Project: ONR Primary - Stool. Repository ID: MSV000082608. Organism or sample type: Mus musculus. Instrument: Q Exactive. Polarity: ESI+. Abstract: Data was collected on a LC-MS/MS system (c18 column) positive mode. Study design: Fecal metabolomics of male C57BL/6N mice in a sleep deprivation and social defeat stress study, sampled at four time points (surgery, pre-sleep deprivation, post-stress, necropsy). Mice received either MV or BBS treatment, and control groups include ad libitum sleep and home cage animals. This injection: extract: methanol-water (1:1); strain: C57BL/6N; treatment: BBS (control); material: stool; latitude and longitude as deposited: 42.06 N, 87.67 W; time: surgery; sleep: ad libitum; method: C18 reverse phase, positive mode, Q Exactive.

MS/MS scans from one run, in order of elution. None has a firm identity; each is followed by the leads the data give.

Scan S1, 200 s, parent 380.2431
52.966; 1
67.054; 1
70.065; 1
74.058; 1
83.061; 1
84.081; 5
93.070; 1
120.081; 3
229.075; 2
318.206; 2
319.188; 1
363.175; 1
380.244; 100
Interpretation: Candidate ion formulas, none certain: C21H34NO5+ 0.61. Assuming C21H34NO5+: peaks explained: 318.206 C19H28NO3+, 120.081 C8H10N+, 93.070 C7H9+, 84.081 C5H10N+, 70.065 C4H8N+, 67.054 C5H7+.

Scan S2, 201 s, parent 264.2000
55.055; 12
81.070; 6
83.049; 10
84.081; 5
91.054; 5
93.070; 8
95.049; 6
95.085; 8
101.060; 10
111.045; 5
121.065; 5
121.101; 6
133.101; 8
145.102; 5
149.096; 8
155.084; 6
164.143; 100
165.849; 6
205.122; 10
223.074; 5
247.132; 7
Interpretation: Small ions: 55.055 C4H7+.

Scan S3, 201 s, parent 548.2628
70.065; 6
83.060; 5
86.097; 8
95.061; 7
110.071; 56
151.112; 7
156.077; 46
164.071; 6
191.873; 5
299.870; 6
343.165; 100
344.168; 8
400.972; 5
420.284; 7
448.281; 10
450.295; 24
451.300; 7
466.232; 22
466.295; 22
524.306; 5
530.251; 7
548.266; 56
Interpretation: Small ions: 156.077 C6H10N3O2+, 110.071 C5H8N3+, 95.061 C5H7N2+, 86.097 C5H12N+, 83.060 C4H7N2+, 70.065 C4H8N+. Candidate ion formulas, none certain: C24H42N3O9S+ 0.31.

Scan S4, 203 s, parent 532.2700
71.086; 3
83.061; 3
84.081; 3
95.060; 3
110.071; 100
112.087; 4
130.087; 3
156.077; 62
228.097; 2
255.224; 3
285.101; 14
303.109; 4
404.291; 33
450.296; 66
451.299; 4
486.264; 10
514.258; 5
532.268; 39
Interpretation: Small ions: 156.077 C6H10N3O2+, 110.071 C5H8N3+. Candidate ion formulas, none certain: C24H42N3O8S+ 0.10.

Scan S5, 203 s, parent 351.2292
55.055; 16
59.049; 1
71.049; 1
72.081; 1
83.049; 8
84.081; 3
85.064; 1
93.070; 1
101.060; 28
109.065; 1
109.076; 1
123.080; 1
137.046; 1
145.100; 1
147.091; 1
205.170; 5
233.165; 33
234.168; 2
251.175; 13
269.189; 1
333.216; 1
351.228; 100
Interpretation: Small ions: 101.060 C5H9O2+, 84.081 C5H10N+, 83.049 C5H7O+, 55.055 C4H7+.

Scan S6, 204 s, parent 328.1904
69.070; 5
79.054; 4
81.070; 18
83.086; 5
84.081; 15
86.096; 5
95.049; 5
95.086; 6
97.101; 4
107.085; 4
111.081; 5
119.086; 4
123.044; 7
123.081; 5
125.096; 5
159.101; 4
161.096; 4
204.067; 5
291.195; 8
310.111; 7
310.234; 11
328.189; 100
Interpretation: Ion formula probably C20H26NO3+. Estimated probability 0.77.
Annotated peaks: 328.189 = C20H26NO3+ precursor; 161.096 = C11H13O+; 159.101 = C8H15O3+; 125.096 = C8H13O+; 123.081 = C8H11O+; 123.044 = C7H7O2+; 119.086 = C9H11+; 111.081 = C7H11O+; 107.085 = C8H11+; 97.101 = C7H13+; 95.086 = C7H11+; 95.049 = C6H7O+; 86.096 = C5H12N+; 84.081 = C5H10N+; 83.086 = C6H11+; 81.070 = C6H9+; 79.054 = C6H7+; 69.070 = C5H9+

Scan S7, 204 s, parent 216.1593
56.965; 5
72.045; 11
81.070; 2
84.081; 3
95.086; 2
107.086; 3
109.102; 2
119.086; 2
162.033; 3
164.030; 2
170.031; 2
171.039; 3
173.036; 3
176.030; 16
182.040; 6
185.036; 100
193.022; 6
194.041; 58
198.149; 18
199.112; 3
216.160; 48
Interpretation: Ion formula C11H22NO3+; adduct and structure open. A better scan would help confirm this. Much of the strong signal is not assigned to this ion.

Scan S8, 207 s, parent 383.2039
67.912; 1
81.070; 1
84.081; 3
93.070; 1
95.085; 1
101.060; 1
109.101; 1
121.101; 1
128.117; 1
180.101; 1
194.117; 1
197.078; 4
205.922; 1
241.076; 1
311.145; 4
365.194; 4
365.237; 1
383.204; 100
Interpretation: Neutral losses: H2O to 365.194. Small ions: 121.101 C9H13+, 109.101 C8H13+, 101.060 C5H9O2+, 95.085 C7H11+, 93.070 C7H9+, 84.081 C5H10N+, 81.070 C6H9+.

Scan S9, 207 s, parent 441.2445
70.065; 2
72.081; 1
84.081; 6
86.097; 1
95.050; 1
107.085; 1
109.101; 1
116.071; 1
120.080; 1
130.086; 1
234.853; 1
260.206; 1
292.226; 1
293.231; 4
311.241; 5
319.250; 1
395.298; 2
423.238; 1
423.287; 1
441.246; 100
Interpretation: Small ions: 130.086 C6H12NO2+, 120.080 C8H10N+, 116.071 C5H10NO2+, 109.101 C8H13+, 107.085 C8H11+, 95.050 C6H7O+, 86.097 C5H12N+, 84.081 C5H10N+, 72.081 C4H10N+, 70.065 C4H8N+.

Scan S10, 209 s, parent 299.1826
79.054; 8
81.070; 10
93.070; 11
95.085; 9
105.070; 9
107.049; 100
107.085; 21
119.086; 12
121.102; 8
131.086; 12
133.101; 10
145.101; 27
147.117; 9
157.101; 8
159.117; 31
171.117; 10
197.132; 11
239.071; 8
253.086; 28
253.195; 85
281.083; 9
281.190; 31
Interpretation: Small ions: 171.117 C13H15+, 159.117 C12H15+, 157.101 C12H13+, 147.117 C11H15+, 145.101 C11H13+, 133.101 C10H13+, 131.086 C10H11+, 121.102 C9H13+, 119.086 C9H11+, 107.085 C8H11+, 105.070 C8H9+, 95.085 C7H11+, 93.070 C7H9+, 81.070 C6H9+, 79.054 C6H7+.

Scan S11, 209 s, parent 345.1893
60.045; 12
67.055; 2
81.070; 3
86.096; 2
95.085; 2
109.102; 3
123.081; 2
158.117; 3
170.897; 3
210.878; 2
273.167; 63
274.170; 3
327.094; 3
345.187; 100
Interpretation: C15H30NaO7+; most likely C15H30O7 as [M+Na]+. No structure assigned. A better scan would help confirm this. Estimated probability 0.77.
Annotated peaks: 345.187 = C15H30NaO7+ precursor; 273.167 = C12H26NaO5+ (loss of C3H4O2); 109.102 = C8H13+; 81.070 = C6H9+
Structure candidates for C15H30O7 [M+Na]+, most likely first: CC(O)COC(C)COC(C)COC(C)COCCC(=O)O: 0.16; CC(O)COC(C)COC(C)COC(C)COC(C)C(=O)O (in silico): 0.09; CCCCOCCOCCOCCOCCOCCC(=O)O: 0.05; not listed: 0.70

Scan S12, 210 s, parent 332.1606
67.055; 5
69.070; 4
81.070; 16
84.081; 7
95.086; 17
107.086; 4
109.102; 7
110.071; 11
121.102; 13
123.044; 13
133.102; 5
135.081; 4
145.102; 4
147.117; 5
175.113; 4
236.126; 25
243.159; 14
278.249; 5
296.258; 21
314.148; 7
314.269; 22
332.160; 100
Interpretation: Ion formula probably C17H22N3O4+. A better scan would help confirm this. Estimated probability 0.82.
Annotated peaks: 332.160 = C17H22N3O4+ precursor; 147.117 = C11H15+; 145.102 = C11H13+; 135.081 = C9H11O+; 133.102 = C10H13+; 123.044 = C7H7O2+; 121.102 = C9H13+; 110.071 = C5H8N3+; 109.102 = C8H13+; 107.086 = C8H11+; 95.086 = C7H11+; 84.081 = C5H10N+; 81.070 = C6H9+; 69.070 = C5H9+; 67.055 = C5H7+
Structure candidates for C17H21N3O4 [M+H]+, most likely first: COc1cc(C=CCNC(Cc2cncn2C)C(=O)O)ccc1O: 0.11; not listed: 0.89

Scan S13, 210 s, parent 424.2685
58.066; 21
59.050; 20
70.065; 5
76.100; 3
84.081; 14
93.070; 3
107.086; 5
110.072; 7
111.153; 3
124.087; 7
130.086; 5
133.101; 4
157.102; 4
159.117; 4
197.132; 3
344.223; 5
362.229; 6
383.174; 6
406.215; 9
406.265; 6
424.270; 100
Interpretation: Candidate ion formulas, none certain: C23H38NO6+ 0.67. Assuming C23H38NO6+: fragment formulas: 344.223 C21H30NO3+, 197.132 C15H17+, 159.117 C12H15+, 157.102 C12H13+, 133.101 C10H13+, 107.086 C8H11+, 93.070 C7H9+, 59.050 C3H7O+.

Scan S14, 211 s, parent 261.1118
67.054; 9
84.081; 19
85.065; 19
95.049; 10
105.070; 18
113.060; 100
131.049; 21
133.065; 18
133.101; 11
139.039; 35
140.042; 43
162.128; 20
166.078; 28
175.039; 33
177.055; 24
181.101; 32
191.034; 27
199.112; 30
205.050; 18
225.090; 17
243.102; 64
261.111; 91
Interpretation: Neutral losses: H2O to 243.102, 2 H2O to 225.090, C4H8 to 205.050. Small ions: 139.039 C7H7O3+, 133.101 C10H13+, 113.060 C6H9O2+, 105.070 C8H9+, 95.049 C6H7O+, 85.065 C5H9O+, 84.081 C5H10N+, 67.054 C5H7+.

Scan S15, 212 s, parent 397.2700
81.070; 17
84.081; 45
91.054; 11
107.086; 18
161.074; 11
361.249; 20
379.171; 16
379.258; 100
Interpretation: Neutral losses: 2 H2O to 361.249. Candidate ion formulas, none certain: C21H37N2O5+ 0.88. Top candidate: [M+H]+ of C21H36N2O5. Assuming C21H37N2O5+: assigned ions: 379.258 C21H35N2O4+, 361.249 C21H33N2O3+, 107.086 C8H11+, 91.054 C7H7+, 84.081 C5H10N+, 81.070 C6H9+.

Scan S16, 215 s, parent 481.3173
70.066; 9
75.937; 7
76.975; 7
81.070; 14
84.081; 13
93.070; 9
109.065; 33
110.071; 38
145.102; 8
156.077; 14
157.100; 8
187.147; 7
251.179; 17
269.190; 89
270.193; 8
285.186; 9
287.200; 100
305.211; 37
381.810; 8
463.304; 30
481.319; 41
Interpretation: Small ions: 145.102 C11H13+, 110.071 C5H8N3+, 109.065 C7H9O+, 93.070 C7H9+, 84.081 C5H10N+, 81.070 C6H9+. Candidate ion formulas, none certain: C28H41N4O3+ 0.27.

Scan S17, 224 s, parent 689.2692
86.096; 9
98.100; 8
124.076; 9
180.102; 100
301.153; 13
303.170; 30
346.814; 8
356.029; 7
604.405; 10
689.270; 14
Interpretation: Ion formula probably C35H42N2NaO11+. This ion alone may not settle the call. Estimated probability 0.69.
Annotated peaks: 689.270 = C35H42N2NaO11+ precursor; 303.170 = C17H23N2O3+; 301.153 = C15H22N2NaO3+; 180.102 = C10H14NO2+; 124.076 = C7H10NO+; 86.096 = C5H12N+

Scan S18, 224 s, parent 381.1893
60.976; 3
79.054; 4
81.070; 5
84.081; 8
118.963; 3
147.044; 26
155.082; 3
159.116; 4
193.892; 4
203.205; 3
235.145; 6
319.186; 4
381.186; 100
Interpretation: Small ions: 159.116 C12H15+, 84.081 C5H10N+, 81.070 C6H9+, 79.054 C6H7+.

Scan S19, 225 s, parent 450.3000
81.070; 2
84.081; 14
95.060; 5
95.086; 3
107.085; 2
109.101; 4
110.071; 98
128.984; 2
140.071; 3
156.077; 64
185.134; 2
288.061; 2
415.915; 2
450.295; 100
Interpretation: Small ions: 156.077 C6H10N3O2+, 110.071 C5H8N3+, 95.060 C5H7N2+, 84.081 C5H10N+.

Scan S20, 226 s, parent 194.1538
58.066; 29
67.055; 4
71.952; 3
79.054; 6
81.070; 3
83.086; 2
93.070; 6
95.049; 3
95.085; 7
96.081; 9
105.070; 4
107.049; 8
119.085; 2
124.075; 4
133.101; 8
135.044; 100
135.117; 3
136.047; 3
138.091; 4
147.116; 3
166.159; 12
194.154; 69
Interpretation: Ion formula probably C12H20NO+.

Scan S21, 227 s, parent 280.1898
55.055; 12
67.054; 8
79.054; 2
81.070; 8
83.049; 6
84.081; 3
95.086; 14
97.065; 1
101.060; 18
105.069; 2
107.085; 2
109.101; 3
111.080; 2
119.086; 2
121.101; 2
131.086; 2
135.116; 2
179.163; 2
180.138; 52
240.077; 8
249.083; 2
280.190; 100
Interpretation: Ion formula probably C16H26NO3+. Estimated probability 0.78.
Annotated peaks: 280.190 = C16H26NO3+ precursor; 180.138 = C11H18NO+; 135.116 = C10H15+; 109.101 = C8H13+; 101.060 = C5H9O2+; 95.086 = C7H11+; 84.081 = C5H10N+; 83.049 = C5H7O+; 81.070 = C6H9+; 67.054 = C5H7+; 55.055 = C4H7+

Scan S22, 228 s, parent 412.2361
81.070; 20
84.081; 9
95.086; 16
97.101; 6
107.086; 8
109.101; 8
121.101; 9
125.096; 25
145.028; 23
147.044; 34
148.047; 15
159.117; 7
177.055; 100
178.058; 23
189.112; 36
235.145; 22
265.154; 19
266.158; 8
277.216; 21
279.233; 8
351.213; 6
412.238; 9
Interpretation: Small ions: 159.117 C12H15+, 125.096 C8H13O+, 121.101 C9H13+, 109.101 C8H13+, 107.086 C8H11+, 97.101 C7H13+, 95.086 C7H11+, 84.081 C5H10N+, 81.070 C6H9+.
